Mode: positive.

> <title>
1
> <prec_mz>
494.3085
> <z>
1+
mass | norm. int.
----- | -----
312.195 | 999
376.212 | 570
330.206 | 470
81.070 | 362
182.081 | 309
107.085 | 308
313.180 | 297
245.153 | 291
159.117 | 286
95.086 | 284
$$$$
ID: Fragments: 376.212 C21H30NO5+, 330.206 C20H28NO3+, 182.081 C9H12NO3+, 81.070 C6H9+. Ion C27H44NO7+, likely [M+H]+ of C27H43NO7; structure open. Estimated probability 0.70. Retention time: 3.6 min.

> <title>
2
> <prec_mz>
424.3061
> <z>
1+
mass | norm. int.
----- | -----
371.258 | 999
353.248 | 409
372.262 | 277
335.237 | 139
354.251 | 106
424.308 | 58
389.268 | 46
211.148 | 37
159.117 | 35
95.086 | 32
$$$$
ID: Main product ions: 371.258 C24H35O3+, 353.248 C24H33O2+. [M+NH4]+ of C24H38O5; probably 3-Dehydrocholic acid, CC(CCC(=O)O)C1CCC2C3C(O)CC4CC(=O)CCC4(C)C3CC(O)C12C or a near isomer. Estimated probability 0.88. Retention time: 3.6 min.
Candidates for C24H38O5 [M+NH4]+, with the chance of each: 3-Dehydrocholic acid, CC(CCC(=O)O)C1CCC2C3C(O)CC4CC(=O)CCC4(C)C3CC(O)C12C (39%); none of these (61%)

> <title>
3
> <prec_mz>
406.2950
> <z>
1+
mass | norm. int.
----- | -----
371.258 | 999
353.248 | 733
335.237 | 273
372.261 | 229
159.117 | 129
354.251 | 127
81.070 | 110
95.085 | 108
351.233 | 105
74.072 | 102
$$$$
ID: Precursor loses H2O + NH3 to 371.258. Fragments: 371.258 C24H35O3+, 353.248 C24H33O2+. Ion C24H40NO4+, likely [M+NH4]+ of C24H36O4; structure open. Likely class: Steroids and steroid derivatives. Estimated probability 0.83. Retention time: 3.6 min.
Candidates for C24H36O4 [M+NH4]+, with the chance of each: 3,12-Diketocholanic acid, CC(CCC(=O)O)C1CCC2C3CCC4CC(=O)CCC4(C)C3CC(=O)C12C (30%); 3,7-Diketocholanic acid, CC(CCC(=O)O)C1CCC2C3C(=O)CC4CC(=O)CCC4(C)C3CCC12C (8%); none of these (62%)

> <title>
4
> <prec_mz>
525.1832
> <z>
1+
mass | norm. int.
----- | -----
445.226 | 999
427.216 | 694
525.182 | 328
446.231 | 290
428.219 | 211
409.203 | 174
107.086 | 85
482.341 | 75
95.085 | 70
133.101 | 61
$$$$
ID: Precursor loses SO3 to 445.226. Small ions: 133.101 C10H13+, 107.086 C8H11+, 95.085 C7H11+. Formula: undetermined. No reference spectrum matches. Retention time: 3.6 min.

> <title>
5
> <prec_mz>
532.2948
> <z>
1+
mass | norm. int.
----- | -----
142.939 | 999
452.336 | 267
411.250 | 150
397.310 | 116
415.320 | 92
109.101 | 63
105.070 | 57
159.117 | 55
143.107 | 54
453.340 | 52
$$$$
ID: Precursor loses SO3 to 452.336. Small ions: 159.117 C12H15+, 143.107 C8H15O2+, 109.101 C8H13+, 105.070 C8H9+. Formula: undetermined. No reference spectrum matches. Retention time: 3.6 min.

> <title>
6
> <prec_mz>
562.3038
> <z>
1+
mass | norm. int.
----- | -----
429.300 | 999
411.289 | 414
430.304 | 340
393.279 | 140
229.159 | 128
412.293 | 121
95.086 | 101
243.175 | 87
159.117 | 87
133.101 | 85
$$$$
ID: Fragments: 243.175 C17H23O+, 229.159 C16H21O+, 95.086 C7H11+. Ion C27H48NO9S+, likely [M+NH4]+ of C27H44O9S; structure open. Retention time: 3.6 min.

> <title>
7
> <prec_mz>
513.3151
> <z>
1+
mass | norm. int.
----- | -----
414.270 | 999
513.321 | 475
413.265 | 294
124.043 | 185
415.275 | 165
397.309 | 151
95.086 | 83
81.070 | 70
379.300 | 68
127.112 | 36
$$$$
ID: Small ions: 95.086 C7H11+, 81.070 C6H9+. Formula: undetermined. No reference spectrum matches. Retention time: 3.6 min.

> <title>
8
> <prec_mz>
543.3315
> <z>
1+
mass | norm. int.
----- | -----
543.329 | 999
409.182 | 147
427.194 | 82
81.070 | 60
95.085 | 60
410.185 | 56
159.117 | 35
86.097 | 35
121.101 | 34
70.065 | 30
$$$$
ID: Small ions: 159.117 C12H15+, 121.101 C9H13+, 95.085 C7H11+, 86.097 C5H12N+, 81.070 C6H9+, 70.065 C4H8N+. Possible markers: 70.065 (proline immonium). Formula: undetermined. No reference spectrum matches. Retention time: 3.6 min.

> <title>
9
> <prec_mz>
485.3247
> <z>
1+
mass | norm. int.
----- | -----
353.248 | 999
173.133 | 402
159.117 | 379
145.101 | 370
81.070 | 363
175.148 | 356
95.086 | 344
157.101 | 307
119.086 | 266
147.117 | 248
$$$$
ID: Small ions: 173.133 C13H17+, 159.117 C12H15+, 157.101 C12H13+, 147.117 C11H15+, 145.101 C11H13+, 119.086 C9H11+, 95.086 C7H11+, 81.070 C6H9+. Tentative formulas, best first: C25H45N2O7+, score 0.09. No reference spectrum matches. Retention time: 3.6 min.

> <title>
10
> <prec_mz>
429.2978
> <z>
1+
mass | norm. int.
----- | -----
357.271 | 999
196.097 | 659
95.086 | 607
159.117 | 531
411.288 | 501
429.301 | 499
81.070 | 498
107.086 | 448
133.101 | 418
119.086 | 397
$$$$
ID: Precursor loses H2O to 411.288. Fragments: 411.288 C27H39O3+, 159.117 C12H15+, 133.101 C10H13+, 107.086 C8H11+, 95.086 C7H11+, 81.070 C6H9+. Ion formula C27H41O4+; adduct and structure open. May be an in-source fragment. Estimated probability 0.99. Retention time: 3.7 min.

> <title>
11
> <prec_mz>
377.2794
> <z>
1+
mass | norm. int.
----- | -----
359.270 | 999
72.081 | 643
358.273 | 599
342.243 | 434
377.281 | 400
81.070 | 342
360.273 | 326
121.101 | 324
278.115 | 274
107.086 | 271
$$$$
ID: Precursor loses H2O to 359.270, H2O + NH3 to 342.243. Assigned ions: 359.270 C22H35N2O2+, 342.243 C22H32NO2+, 81.070 C6H9+, 72.081 C4H10N+. Tentative composition C22H37N2O3+. Estimated probability 0.80. Retention time: 3.7 min.

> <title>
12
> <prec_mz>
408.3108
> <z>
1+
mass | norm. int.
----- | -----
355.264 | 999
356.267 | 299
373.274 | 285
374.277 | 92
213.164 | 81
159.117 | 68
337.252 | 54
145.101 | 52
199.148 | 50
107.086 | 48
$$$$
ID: Precursor loses H2O + NH3 to 373.274. Peaks explained: 373.274 C24H37O3+, 355.264 C24H35O2+. [M+NH4]+ of C24H38O4; a weak lead is 7alpha-hydroxy-3-oxo-5beta-cholan-24-oate, CC(CCC(=O)O)C1CCC2C3C(O)CC4CC(=O)CCC4(C)C3CCC12C or something close to it. Likely class: Steroids and steroid derivatives. Estimated probability 0.69. Retention time: 3.7 min.
Candidates for C24H38O4 [M+NH4]+, with the chance of each: Apocholic acid, CC(CCC(=O)O)C1CCC2=C3CCC4CC(O)CCC4(C)C3CC(O)C21C (30%); 7alpha-hydroxy-3-oxo-5beta-cholan-24-oate, CC(CCC(=O)O)C1CCC2C3C(O)CC4CC(=O)CCC4(C)C3CCC12C (12%); none of these (58%)

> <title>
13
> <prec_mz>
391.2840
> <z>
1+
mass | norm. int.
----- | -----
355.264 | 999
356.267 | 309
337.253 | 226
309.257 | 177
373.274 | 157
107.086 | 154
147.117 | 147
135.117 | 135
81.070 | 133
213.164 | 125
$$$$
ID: Precursor loses H2O to 373.274, 2 H2O to 355.264, 3 H2O to 337.253. Peaks explained: 355.264 C24H35O2+, 337.253 C24H33O+. [M+H]+ of C24H38O4; probably 12-Ketolithocholic acid, CC(CCC(=O)O)C1CCC2C3CCC4CC(O)CCC4(C)C3CC(=O)C12C or a near isomer. Estimated probability 0.81. Retention time: 3.7 min.
Candidates for C24H38O4 [M+H]+, with the chance of each: 12-Ketolithocholic acid, CC(CCC(=O)O)C1CCC2C3CCC4CC(O)CCC4(C)C3CC(=O)C12C (29%); CC(CCC(=O)O)C1CCC2C3CCC4CCCCC4(C)C3C(=O)C(O)C12C (7%); 3beta-Hydroxy-11-oxo-5beta-cholan-24-oic Acid, CC(CCC(=O)O)C1CCC2C3CCC4CC(O)CCC4(C)C3C(=O)CC12C (4%); 3a,7k-chenodeoxy-cholic-acid, CC(CCC(=O)O)C1CCC2C3C(=O)CC4CC(O)CCC4(C)C3CCC12C (4%); 7beta-Hydroxy-12-oxo-5beta-cholan-24-oic Acid, CC(CCC(=O)O)C1CCC2C3C(O)CC4CCCCC4(C)C3CC(=O)C12C (4%); none of these (52%)

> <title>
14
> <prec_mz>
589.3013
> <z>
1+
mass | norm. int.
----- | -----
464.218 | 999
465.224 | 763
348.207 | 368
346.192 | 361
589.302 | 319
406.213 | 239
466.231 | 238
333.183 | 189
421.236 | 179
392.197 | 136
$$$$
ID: Fragments: 465.224 C28H33O6+, 464.218 C26H30N3O5+, 348.207 C22H26N3O+, 346.192 C22H24N3O+. Ion C33H41N4O6+, likely [M+H]+ of C33H40N4O6; structure open. Likely class: Tetrapyrroles and derivatives. Estimated probability 0.83. Retention time: 3.7 min.
Candidates for C33H40N4O6 [M+H]+, with the chance of each: CC=C1C(=CC2=NC(=Cc3[nH]c(CC4NC(=O)C(CC)=C4C)c(C)c3CCC(=O)O)C(CCC(=O)O)=C2C)NC(=O)C1C (in silico) (10%); none of these (90%)

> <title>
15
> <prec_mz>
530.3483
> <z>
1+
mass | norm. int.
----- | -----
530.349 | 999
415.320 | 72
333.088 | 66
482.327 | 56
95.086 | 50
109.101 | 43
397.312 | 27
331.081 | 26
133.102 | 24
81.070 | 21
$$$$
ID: Tentative composition C28H52NO6S+. This scan alone may not settle the call. Estimated probability 0.75. Retention time: 3.8 min.

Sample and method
Organism: Mus musculus
Mass spectrometer: Q Exactive
Study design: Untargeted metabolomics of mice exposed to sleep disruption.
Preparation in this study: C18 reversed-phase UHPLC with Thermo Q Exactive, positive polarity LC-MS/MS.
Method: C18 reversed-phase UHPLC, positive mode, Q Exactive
Treatment: sleep disruption (group not specified)
Strain: C57BL/6N
Project: ONR MouseStudy
MassIVE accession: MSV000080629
